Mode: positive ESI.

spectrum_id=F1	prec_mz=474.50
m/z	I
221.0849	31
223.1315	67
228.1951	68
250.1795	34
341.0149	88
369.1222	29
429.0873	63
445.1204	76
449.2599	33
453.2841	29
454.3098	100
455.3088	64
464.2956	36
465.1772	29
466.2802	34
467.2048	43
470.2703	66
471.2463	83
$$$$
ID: Reads as siloxane background ion. A better scan would help confirm this. Retention 819 s.

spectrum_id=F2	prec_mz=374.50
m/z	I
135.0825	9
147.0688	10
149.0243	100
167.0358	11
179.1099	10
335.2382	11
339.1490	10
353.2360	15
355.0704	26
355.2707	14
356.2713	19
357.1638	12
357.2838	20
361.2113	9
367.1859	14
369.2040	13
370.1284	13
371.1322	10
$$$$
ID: Reads as siloxane background ion. A better scan would help confirm this. Retention 819 s.

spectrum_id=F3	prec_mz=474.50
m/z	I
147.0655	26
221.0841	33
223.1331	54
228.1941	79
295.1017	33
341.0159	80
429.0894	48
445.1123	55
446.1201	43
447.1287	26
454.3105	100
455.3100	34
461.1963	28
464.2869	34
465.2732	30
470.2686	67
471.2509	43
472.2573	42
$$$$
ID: Reads as siloxane background ion. A better scan would help confirm this. Retention 819 s.

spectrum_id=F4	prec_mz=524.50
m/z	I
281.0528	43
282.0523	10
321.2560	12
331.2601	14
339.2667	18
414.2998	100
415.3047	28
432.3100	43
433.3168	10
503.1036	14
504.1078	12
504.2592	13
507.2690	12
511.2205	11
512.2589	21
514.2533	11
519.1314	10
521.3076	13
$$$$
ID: Reads as siloxane background ion. A better scan would help confirm this. Retention 819 s.

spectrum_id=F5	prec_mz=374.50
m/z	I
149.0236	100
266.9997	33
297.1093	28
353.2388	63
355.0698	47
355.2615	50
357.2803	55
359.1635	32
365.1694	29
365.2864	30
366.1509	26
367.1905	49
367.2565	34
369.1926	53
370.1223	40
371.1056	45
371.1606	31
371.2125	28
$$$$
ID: Reads as siloxane background ion. A better scan would help confirm this. Retention 820 s.

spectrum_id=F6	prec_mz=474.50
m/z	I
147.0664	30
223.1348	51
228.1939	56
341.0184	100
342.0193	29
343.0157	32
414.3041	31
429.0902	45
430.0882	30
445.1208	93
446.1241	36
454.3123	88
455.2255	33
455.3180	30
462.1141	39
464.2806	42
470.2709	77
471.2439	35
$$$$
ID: Reads as siloxane background ion. A better scan would help confirm this. Retention 820 s.

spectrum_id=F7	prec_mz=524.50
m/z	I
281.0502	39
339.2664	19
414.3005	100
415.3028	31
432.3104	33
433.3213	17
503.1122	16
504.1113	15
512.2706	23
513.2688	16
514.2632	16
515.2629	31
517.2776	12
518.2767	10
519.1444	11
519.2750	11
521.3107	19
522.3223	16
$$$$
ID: Reads as siloxane background ion. A better scan would help confirm this. Retention 820 s.

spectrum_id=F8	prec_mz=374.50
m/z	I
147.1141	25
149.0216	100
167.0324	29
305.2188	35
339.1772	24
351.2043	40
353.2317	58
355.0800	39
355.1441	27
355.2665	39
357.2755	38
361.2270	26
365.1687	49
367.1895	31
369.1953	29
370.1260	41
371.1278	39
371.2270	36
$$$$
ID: Reads as siloxane background ion. A better scan would help confirm this. Retention 821 s.

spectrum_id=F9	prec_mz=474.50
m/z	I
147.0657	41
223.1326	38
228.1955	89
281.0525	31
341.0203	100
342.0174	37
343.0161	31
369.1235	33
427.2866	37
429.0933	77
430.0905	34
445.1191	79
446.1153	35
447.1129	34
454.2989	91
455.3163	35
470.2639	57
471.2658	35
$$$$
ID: Reads as siloxane background ion. A better scan would help confirm this. Retention 821 s.

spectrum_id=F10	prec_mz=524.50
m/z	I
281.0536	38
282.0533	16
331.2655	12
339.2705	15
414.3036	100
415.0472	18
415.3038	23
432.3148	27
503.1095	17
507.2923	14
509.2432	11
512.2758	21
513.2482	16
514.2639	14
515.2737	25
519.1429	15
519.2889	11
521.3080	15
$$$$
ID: Reads as siloxane background ion. A better scan would help confirm this. Retention 821 s.

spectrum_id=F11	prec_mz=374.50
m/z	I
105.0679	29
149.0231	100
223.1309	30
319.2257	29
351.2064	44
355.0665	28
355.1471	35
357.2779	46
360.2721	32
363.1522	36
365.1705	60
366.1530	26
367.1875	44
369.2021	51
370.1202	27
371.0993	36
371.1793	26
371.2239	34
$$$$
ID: Reads as siloxane background ion. A better scan would help confirm this. Retention 821 s.

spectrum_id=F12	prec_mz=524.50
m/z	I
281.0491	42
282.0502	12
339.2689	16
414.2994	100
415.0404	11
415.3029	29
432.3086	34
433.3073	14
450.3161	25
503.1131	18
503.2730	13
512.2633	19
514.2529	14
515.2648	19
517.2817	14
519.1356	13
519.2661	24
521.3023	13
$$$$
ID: Reads as siloxane background ion. A better scan would help confirm this. Retention 821 s.

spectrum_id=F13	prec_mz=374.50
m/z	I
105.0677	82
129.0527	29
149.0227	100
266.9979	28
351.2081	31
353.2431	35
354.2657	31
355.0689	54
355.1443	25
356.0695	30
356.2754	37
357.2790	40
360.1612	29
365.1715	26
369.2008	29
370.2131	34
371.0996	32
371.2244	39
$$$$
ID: Reads as siloxane background ion. A better scan would help confirm this. Retention 822 s.

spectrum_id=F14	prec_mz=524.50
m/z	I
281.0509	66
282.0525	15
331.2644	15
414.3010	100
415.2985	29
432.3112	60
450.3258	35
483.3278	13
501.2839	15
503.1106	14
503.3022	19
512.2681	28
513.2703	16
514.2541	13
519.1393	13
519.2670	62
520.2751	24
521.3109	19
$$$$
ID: Reads as siloxane background ion. A better scan would help confirm this. Retention 822 s.

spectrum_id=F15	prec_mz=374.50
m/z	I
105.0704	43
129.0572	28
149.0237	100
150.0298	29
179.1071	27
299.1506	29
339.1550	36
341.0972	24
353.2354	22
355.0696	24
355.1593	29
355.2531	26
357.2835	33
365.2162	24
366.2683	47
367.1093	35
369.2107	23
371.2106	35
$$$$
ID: Reads as siloxane background ion. A better scan would help confirm this. Retention 823 s.

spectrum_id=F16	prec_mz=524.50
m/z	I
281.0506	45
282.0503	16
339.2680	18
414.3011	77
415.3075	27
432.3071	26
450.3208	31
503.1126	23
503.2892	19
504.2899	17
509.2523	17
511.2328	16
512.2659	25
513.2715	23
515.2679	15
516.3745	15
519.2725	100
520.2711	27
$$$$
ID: Reads as siloxane background ion. A better scan would help confirm this. Retention 823 s.

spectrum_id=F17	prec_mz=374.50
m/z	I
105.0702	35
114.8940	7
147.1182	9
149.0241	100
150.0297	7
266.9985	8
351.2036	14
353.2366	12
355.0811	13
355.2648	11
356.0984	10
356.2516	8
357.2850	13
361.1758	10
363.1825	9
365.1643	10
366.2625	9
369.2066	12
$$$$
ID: Reads as siloxane background ion. A better scan would help confirm this. Retention 823 s.

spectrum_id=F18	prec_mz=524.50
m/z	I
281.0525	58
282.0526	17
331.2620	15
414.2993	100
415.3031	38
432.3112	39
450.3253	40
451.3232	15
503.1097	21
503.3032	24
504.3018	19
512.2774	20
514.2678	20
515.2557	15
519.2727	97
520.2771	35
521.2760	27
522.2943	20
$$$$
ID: Reads as siloxane background ion. A better scan would help confirm this. Retention 824 s.

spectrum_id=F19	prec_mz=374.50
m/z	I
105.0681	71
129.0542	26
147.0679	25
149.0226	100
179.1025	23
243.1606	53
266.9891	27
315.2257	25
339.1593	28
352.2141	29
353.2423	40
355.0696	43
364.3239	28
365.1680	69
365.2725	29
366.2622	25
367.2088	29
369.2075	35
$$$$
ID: Reads as siloxane background ion. A better scan would help confirm this. Retention 824 s.

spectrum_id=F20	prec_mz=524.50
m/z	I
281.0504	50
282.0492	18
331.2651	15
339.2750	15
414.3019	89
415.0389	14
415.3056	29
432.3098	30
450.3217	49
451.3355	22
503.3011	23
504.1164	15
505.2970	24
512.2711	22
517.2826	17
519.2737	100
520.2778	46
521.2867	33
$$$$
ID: Reads as siloxane background ion. A better scan would help confirm this. Retention 824 s.

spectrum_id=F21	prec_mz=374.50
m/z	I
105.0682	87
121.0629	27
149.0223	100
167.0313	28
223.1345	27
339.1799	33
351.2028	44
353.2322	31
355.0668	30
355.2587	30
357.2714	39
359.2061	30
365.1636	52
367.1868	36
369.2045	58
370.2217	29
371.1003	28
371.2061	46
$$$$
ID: Reads as siloxane background ion. A better scan would help confirm this. Retention 825 s.

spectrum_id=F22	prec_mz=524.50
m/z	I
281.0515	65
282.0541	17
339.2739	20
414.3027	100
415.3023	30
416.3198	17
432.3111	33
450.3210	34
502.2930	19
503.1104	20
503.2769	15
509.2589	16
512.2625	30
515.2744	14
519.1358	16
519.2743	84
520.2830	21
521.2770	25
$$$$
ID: Reads as siloxane background ion. A better scan would help confirm this. Retention 825 s.

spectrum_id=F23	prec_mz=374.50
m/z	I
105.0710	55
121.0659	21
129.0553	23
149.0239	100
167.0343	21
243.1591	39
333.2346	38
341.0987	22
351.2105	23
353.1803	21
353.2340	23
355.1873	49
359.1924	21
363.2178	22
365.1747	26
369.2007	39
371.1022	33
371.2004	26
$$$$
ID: Reads as siloxane background ion. A better scan would help confirm this. Retention 825 s.

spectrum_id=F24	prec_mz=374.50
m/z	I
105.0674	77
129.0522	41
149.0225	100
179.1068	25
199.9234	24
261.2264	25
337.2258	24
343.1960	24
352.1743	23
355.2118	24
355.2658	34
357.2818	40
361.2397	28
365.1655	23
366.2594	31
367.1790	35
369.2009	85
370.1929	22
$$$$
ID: Reads as siloxane background ion. A better scan would help confirm this. Retention 826 s.

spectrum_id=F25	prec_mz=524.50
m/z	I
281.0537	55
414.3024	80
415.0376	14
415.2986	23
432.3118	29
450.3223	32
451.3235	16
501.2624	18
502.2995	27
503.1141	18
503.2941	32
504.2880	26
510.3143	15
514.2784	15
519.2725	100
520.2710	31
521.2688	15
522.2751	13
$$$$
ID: Reads as siloxane background ion. A better scan would help confirm this. Retention 826 s.

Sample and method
Sample origin: Homo sapiens
Mass spectrometer: TripleTOF 5600+
Method: SWATH positive mode
Material: serum
Clinical group: NASH with hepatocellular carcinoma
Project: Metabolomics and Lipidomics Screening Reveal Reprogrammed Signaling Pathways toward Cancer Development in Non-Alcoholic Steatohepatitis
